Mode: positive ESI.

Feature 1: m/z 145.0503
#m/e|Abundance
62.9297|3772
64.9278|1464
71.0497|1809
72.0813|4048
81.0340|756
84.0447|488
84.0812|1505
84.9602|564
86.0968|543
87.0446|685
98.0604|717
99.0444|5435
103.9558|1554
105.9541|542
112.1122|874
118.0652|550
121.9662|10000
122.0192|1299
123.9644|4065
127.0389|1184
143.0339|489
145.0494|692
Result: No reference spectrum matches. Formula: undetermined. Neutral losses: H2O to 127.0389, CH2O2 to 99.0444, C2H2O3 to 71.0497. By mass alone: 99.0444 C5H7O2+, 81.0340 C5H5O+, 71.0497 C4H7O+. It comes off at 120 s.

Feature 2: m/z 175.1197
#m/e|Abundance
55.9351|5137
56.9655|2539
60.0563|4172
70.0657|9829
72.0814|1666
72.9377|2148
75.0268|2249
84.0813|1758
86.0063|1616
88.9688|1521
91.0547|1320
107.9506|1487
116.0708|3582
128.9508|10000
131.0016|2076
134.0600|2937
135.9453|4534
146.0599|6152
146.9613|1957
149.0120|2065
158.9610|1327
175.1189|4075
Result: Ion formula C6H15N4O2+; adduct and structure open. This scan alone may not settle the call. Much of the strong signal is not assigned to this ion. It comes off at 119 s.

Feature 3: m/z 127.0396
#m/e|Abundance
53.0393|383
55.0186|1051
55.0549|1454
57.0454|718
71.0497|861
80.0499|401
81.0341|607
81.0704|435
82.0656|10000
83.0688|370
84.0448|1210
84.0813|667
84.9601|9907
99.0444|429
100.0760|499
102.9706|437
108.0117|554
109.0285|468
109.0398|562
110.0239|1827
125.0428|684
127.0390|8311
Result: Best ion formula, uncertain: C6H7O3+. This scan alone may not settle the call. Much of the strong signal is not assigned to this ion. It comes off at 119 s.

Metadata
Species: Mus musculus
MS platform: Q Exactive Plus
Run details: time: 10 days of treatment; intestine segment position: A; health: acute Chagas disease (T. cruzi infected); treatment: vehicle; material: large intestine tissue
Title: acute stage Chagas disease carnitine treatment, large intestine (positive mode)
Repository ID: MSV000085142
